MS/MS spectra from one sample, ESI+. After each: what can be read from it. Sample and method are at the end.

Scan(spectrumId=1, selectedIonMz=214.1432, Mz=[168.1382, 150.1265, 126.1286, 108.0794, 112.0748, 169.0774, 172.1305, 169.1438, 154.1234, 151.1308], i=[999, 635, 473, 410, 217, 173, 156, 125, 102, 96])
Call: Mass differences fit CH2O2 to 168.1382, CH2O2 + H2O to 150.1265. Fragments with one fitting formula: 168.1382 C10H18NO+, 150.1265 C10H16N+. Eluted at 432 s.

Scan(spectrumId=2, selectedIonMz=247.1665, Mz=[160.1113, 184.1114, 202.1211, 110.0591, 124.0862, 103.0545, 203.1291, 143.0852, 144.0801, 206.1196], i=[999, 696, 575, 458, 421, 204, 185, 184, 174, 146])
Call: Ion formula probably C12H19N6+. The call may need more than this one scan. Estimated probability 0.60. Eluted at 467 s.
Fragment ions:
- 103.0545 C8H7+ (loss of C4H12N6)
- 110.0591 C4H6N4+•
- 124.0862 C6H10N3+ (loss of C6H9N3)
- 202.1211 C11H14N4+•
- 203.1291 C11H15N4+ (loss of CH4N2)
Possible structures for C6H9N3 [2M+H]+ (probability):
- benzene-1,3,5-triamine, Nc1cc(N)cc(N)c1 (0.15)
- 2-amino-4,6-dimethylpyrimidine, Cc1cc(C)nc(N)n1 (0.03)
- other (0.82)

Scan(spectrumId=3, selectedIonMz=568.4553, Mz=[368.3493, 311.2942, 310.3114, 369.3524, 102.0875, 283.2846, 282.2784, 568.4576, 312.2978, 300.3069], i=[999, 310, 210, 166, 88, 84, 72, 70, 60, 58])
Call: Ion C33H62NO6+, likely [M+H]+ of C33H61NO6; structure open. A better scan would help confirm this. Estimated probability 0.82. Eluted at 505 s.
Fragment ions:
- 282.2784 C18H36NO+
- 311.2942 C20H39O2+
- 368.3493 C23H46NO2+
- 568.4576 C33H62NO6+ precursor
Possible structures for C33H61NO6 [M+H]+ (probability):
- CCCCCCCCCCCCCCCCCC(=O)OCCN1C(C)(C)CC(OC(=O)CCC(=O)O)CC1(C)C (in silico) (0.18)
- other (0.82)

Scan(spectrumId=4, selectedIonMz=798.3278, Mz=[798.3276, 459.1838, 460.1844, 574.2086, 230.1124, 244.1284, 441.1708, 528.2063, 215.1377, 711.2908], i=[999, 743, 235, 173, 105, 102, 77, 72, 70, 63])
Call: Ion C35H49N7NaO13+, likely [M+Na]+ of C35H49N7O13; structure open. This ion alone may not settle the call. Estimated probability 0.85. Eluted at 417 s.
Fragment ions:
- 215.1377 C10H19N2O3+
- 711.2908 C32H44N6NaO11+ (loss of C3H5NO2)
- 798.3276 C35H49N7NaO13+ precursor

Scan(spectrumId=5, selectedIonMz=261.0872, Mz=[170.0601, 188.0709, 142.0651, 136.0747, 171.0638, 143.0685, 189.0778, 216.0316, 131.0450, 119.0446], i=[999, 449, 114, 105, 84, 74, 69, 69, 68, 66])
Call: [M+H]+ of C13H12N2O4; best candidate, uncertain: O=C(O)C1Cc2c([nH]c3ccccc23)C(C(=O)O)N1. Estimated probability 0.55. Eluted at 471 s.
Fragment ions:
- 119.0446 C3H7N2O3+ (loss of C10H6O)
- 131.0450 C4H7N2O3+ (loss of C9H6O)
- 136.0747 C8H10NO+ (loss of C5H3NO3)
- 142.0651 C10H8N+ (loss of C3H5NO4)
- 170.0601 C11H8NO+ (loss of C2H5NO3)
Possible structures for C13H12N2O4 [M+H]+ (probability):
- O=C(O)C1Cc2c([nH]c3ccccc23)C(C(=O)O)N1 (0.55)
- other (0.45)

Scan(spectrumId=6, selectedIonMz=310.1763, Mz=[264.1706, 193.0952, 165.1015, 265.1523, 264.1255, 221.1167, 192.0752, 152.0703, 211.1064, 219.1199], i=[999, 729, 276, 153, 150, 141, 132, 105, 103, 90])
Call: Ion C15H24N3O4+, likely [M+H]+ of C15H23N3O4; structure open. Likely class: Carboxylic acids and derivatives. A better scan would help confirm this. Estimated probability 0.92. Eluted at 506 s.
Fragment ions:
- 152.0703 C8H10NO2+ (loss of C7H14N2O2)
- 165.1015 C9H13N2O+ (loss of C6H11NO3)
- 192.0752 C9H10N3O2+ (loss of C6H14O2)
- 211.1064 C10H15N2O3+ (loss of C5H9NO)
- 221.1167 C13H17O3+ (loss of C2H7N3O)
- 264.1706 C14H22N3O2+ (loss of CH2O2)
- 265.1523 C14H21N2O3+ (loss of CH3NO)

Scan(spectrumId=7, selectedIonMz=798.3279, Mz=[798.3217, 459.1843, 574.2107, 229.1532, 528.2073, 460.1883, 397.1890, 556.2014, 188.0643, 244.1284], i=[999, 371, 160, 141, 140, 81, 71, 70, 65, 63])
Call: Ion C35H49N7NaO13+, likely [M+Na]+ of C35H49N7O13; structure open. This ion alone may not settle the call. Estimated probability 0.86. Eluted at 460 s.
Fragment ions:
- 229.1532 C11H21N2O3+
- 798.3217 C35H49N7NaO13+ precursor

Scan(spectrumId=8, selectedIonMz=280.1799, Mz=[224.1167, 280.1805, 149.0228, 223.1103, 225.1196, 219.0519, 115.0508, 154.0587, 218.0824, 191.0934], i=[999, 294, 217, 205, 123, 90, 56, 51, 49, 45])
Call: Ion formula probably C18H22N3+. Estimated probability 0.71. Eluted at 527 s.
Fragment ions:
- 223.1103 C14H13N3+•
- 224.1167 C14H14N3+ (loss of C4H8)
- 280.1805 C18H22N3+ precursor

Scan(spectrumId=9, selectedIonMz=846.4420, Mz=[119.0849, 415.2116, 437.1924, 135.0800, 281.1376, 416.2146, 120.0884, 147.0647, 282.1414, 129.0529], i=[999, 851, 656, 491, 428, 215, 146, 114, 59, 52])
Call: Fragments with one fitting formula: 135.0800 C9H11O+, 119.0849 C9H11+. Eluted at 454 s.

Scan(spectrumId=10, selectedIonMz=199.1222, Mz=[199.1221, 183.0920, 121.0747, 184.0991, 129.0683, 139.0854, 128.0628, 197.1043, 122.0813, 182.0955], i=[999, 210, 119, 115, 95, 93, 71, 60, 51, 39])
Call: Composition C13H15N2+; not identified further. A better scan would help confirm this. Eluted at 426 s.

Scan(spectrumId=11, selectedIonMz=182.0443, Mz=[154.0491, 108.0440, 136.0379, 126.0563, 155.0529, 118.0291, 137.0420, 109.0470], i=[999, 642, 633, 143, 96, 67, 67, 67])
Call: Ion formula probably C8H8NO4+. The call may need more than this one scan. Estimated probability 0.81. Eluted at 522 s.
Fragment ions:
- 108.0440 C6H6NO+ (loss of C2H2O3)
- 118.0291 C7H4NO+ (loss of CH2O2 + H2O)
- 136.0379 C7H6NO2+ (loss of CH2O2)
- 154.0491 C7H8NO3+ (loss of CO)

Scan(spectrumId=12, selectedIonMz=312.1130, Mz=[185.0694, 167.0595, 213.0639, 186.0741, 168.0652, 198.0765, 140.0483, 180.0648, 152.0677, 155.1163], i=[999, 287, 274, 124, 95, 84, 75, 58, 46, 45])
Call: Ion C20H14N3O+, likely [M+H]+ of C20H13N3O; structure open. A better scan would help confirm this. Estimated probability 0.93. Eluted at 490 s.
Fragment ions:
- 140.0483 C10H6N+ (loss of C10H8N2O)
- 167.0595 C11H7N2+ (loss of C9H7NO)
- 185.0694 C11H9N2O+ (loss of C9H5N)
Possible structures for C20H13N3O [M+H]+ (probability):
- (1H-Indol-3-yl)(9H-pyrido[3,4-b]indol-1-yl)methanone, O=C(c1c[nH]c2ccccc12)c1nccc2c1[nH]c1ccccc12 (0.14)
- Marinoquinoline F, O=C(c1c[nH]c2ccccc12)c1nc2ccccc2c2cc[nH]c12 (0.09)
- other (0.77)

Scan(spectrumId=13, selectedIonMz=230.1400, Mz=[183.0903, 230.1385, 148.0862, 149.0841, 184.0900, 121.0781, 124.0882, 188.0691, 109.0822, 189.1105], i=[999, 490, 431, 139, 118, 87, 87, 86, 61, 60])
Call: Ion formula probably C12H16N5+. This ion alone may not settle the call. Eluted at 563 s.

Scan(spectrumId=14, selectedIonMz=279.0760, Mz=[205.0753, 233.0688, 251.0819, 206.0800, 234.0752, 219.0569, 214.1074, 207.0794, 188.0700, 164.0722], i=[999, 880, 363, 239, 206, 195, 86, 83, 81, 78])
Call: Mass differences fit CH2O2 to 233.0688, C2H2O3 to 205.0753. Eluted at 430 s.

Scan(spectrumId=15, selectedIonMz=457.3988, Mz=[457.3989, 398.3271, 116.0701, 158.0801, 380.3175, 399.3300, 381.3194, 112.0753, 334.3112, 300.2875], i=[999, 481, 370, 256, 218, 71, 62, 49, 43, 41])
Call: Composition C26H53N2O4+; not identified further. A better scan would help confirm this. Eluted at 432 s.

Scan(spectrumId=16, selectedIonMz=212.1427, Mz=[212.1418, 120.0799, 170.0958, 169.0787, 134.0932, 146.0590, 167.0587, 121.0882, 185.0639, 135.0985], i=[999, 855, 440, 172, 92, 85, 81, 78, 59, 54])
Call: Ion C15H18N+, likely [M+H]+ of C15H17N; structure open. A better scan would help confirm this. Estimated probability 0.85. Eluted at 529 s.
Fragment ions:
- 120.0799 C8H10N+ (loss of C7H8)
- 170.0958 C12H12N+ (loss of C3H6)
- 212.1418 C15H18N+ precursor
Possible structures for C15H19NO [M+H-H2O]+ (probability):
- pronethalol, CC(C)NCC(O)c1ccc2ccccc2c1 (0.19)
- other (0.81)

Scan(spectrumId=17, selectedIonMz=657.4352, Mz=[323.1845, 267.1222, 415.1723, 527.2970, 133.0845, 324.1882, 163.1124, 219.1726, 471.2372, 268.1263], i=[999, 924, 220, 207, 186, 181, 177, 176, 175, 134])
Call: [M+H]+ of C39H60O8; best candidate, uncertain: CC(C)(C)c1cc(CCC(=O)OCC(CO)(CO)COC(=O)CCc2cc(C(C)(C)C)c(O)c(C(C)(C)C)c2)cc(C(C)(C)C)c1O. Likely class: Benzene and substituted derivatives. Estimated probability 0.62. Eluted at 564 s.
Fragment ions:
- 219.1726 C15H23O+
- 267.1222 C14H19O5+
- 323.1845 C18H27O5+
- 415.1723 C23H27O7+
- 471.2372 C27H35O7+ (loss of C12H26O)
- 527.2970 C31H43O7+ (loss of C8H18O)
Possible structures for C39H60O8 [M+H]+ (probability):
- CC(C)(C)c1cc(CCC(=O)OCC(CO)(CO)COC(=O)CCc2cc(C(C)(C)C)c(O)c(C(C)(C)C)c2)cc(C(C)(C)C)c1O (0.62)
- CC(C)(C)c1cc(CCC(=O)OCC(C)(COC(=O)CCc2cc(C(C)(C)C)c(O)c(C(C)(C)C)c2)C(O)O)cc(C(C)(C)C)c1O (0.07)
- other (0.31)

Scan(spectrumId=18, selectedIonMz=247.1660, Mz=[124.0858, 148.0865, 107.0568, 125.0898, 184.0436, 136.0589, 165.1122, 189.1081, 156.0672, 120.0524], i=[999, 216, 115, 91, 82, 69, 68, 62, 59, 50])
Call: Ion formula probably C12H19N6+. A better scan would help confirm this. Estimated probability 0.90. Eluted at 565 s.
Fragment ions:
- 124.0858 C6H10N3+ (loss of C6H9N3)
- 148.0865 C8H10N3+ (loss of C4H9N3)
- 165.1122 C8H13N4+ (loss of C4H6N2)

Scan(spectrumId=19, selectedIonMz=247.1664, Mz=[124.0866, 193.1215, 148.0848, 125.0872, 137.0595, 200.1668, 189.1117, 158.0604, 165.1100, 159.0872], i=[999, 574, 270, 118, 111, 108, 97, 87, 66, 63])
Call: Composition C12H19N6+; not identified further. A better scan would help confirm this. Eluted at 508 s.

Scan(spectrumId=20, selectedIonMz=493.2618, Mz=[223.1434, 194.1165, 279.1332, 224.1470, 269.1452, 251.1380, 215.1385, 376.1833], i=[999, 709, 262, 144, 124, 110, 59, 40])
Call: Ion C24H37N4O7+, likely [M+H]+ of C24H36N4O7; structure open. Estimated probability 0.80. Eluted at 436 s.
Fragment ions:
- 194.1165 C11H16NO2+
- 215.1385 C10H19N2O3+
- 223.1434 C12H19N2O2+
- 251.1380 C13H19N2O3+
- 269.1452 C8H21N4O6+
- 279.1332 C14H19N2O4+
- 376.1833 C19H26N3O5+ (loss of C5H11NO2)

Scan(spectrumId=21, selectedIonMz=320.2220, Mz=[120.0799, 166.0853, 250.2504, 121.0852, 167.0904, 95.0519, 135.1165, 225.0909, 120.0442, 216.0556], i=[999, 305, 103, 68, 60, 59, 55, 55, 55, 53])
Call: [M+H]+ of C19H29NO3; best candidate, uncertain: Phe-C10:0, CCCCCCCCCC(=O)NC(Cc1ccccc1)C(=O)O. Likely class: Carboxylic acids and derivatives. A better scan would help confirm this. Estimated probability 0.54. Eluted at 567 s.
Fragment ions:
- 120.0442 C7H6NO+
- 120.0799 C8H10N+
- 135.1165 C10H15+ (loss of C9H15NO3)
- 166.0853 C9H12NO2+ (loss of C10H18O)
Possible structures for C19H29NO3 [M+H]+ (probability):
- Phe-C10:0, CCCCCCCCCC(=O)NC(Cc1ccccc1)C(=O)O (0.54)
- other (0.46)

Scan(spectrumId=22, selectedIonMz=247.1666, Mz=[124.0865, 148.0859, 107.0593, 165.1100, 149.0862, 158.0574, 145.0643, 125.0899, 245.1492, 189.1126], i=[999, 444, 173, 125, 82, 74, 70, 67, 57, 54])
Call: Ion formula probably C12H19N6+. A better scan would help confirm this. Estimated probability 0.87. Eluted at 534 s.
Fragment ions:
- 107.0593 C6H7N2+ (loss of C6H12N4)
- 124.0865 C6H10N3+ (loss of C6H9N3)
- 148.0859 C8H10N3+ (loss of C4H9N3)
- 189.1126 C10H13N4+ (loss of C2H6N2)

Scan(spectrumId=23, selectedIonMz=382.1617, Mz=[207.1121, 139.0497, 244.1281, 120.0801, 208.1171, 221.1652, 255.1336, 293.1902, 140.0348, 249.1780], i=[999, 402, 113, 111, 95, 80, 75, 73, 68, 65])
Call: Composition C20H25NNaO5+; not identified further. This ion alone may not settle the call. Eluted at 444 s.

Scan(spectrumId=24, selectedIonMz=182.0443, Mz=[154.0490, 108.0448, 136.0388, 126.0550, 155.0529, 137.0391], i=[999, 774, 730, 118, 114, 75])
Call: Ion formula probably C8H8NO4+. The call may need more than this one scan. Estimated probability 0.81. Eluted at 489 s.
Fragment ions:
- 108.0448 C6H6NO+ (loss of C2H2O3)
- 126.0550 C6H8NO2+ (loss of C2O2)
- 136.0388 C7H6NO2+ (loss of CH2O2)
- 154.0490 C7H8NO3+ (loss of CO)

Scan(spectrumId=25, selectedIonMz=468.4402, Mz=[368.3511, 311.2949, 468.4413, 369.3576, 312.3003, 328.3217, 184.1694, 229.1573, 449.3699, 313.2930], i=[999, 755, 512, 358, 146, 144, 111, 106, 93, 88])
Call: [M+H]+ of C29H57NO3; a weak lead is CCCCCCCCCCCCCCCCCC(=O)OCCN1C(C)(C)CC(O)CC1(C)C or something close to it. A better scan would help confirm this. Estimated probability 0.65. Eluted at 493 s.
Fragment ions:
- 184.1694 C11H22NO+
- 368.3511 C23H46NO2+ (loss of C6H12O)
- 468.4413 C29H58NO3+ precursor
Possible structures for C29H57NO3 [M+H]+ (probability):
- CCCCCCCCCCCCCCCCCC(=O)OCCN1C(C)(C)CC(O)CC1(C)C (0.65)
- other (0.35)

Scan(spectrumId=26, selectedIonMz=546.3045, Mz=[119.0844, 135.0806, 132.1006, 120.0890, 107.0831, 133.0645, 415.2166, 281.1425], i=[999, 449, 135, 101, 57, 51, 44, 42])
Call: Fragments with one fitting formula: 135.0806 C9H11O+, 119.0844 C9H11+. Eluted at 453 s.

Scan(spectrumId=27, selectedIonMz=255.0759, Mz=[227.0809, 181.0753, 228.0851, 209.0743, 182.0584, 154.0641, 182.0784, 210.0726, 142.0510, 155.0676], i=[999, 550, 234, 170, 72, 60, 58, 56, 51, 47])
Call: Mass differences fit CO to 227.0809, C2H2O3 to 181.0753. Ranked ion formulas (unconfirmed): C14H11N2O3+, score 0.89. Assuming C14H11N2O3+: peaks explained: 227.0809 C13H11N2O2+, 182.0584 C12H8NO+, 181.0753 C12H9N2+, 154.0641 C11H8N+. Eluted at 421 s.

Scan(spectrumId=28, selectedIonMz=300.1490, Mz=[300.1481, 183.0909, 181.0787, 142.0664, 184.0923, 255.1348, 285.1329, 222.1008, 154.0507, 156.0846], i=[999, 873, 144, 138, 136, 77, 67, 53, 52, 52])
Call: Ion formula probably C20H18N3+. Estimated probability 0.60. Eluted at 492 s.
Fragment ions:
- 183.0909 C12H11N2+ (loss of C8H7N)
- 222.1008 C14H12N3+ (loss of C6H6)
- 300.1481 C20H18N3+ precursor
Possible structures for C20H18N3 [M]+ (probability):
- 5-methyl-6-phenylphenanthridin-5-ium-3,8-diamine, C[n+]1c(-c2ccccc2)c2cc(N)ccc2c2ccc(N)cc21 (0.30)
- other (0.70)

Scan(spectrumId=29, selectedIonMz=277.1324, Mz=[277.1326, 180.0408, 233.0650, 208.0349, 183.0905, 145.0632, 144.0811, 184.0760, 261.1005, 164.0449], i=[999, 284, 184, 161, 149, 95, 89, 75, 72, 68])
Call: Ion formula probably C18H17N2O+. A better scan would help confirm this. Eluted at 451 s.

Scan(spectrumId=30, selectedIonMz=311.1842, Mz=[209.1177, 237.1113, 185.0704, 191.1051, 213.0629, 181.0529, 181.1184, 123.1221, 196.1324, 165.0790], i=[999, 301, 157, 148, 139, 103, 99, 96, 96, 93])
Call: Composition C17H27O5+; not identified further. A better scan would help confirm this. Eluted at 444 s.

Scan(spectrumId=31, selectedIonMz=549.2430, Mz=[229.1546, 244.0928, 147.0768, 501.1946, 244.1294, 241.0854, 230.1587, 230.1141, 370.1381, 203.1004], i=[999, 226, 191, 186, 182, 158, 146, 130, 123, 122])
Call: No annotation. Eluted at 423 s.

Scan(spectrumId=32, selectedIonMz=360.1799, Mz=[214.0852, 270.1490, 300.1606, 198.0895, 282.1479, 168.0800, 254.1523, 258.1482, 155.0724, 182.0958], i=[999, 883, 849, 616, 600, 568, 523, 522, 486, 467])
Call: Ion C20H26NO5+, likely [M+H]+ of C20H25NO5; structure open. Estimated probability 0.90. Eluted at 444 s.
Fragment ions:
- 155.0724 C11H9N+•
- 168.0800 C12H10N+ (loss of C8H16O5)
- 182.0958 C13H12N+ (loss of C7H14O5)
- 198.0895 C13H12NO+ (loss of C7H14O4)
- 214.0852 C13H12NO2+ (loss of C7H14O3)
- 254.1523 C17H20NO+ (loss of C3H6O4)
- 258.1482 C16H20NO2+ (loss of C4H6O3)
- 282.1479 C18H20NO2+ (loss of C2H6O3)

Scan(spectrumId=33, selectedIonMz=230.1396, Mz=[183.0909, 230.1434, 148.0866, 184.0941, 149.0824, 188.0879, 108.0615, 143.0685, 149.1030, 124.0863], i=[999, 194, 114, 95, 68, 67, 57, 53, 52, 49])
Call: Ion formula probably C12H16N5+. This ion alone may not settle the call. Eluted at 532 s.

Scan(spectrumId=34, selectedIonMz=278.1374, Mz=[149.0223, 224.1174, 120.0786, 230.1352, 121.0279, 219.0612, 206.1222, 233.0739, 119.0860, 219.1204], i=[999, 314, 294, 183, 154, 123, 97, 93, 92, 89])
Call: Composition C15H20NO4+; not identified further. A better scan would help confirm this. Estimated probability 0.91. Eluted at 524 s.
Fragment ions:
- 121.0279 C7H5O2+ (loss of C8H15NO2)
- 149.0223 C8H5O3+ (loss of C7H15NO)

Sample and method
Organism or sample type: Cutibacterium acnes
MS platform: maXis
Strain: KPA171202
Extract: methanol-water (4:1)
Medium: BHI broth, anaerobic
Time: day 11
Treatment: monoculture
Material: culture supernatant
Data set: C.acnes and S.aureus BHI coculture
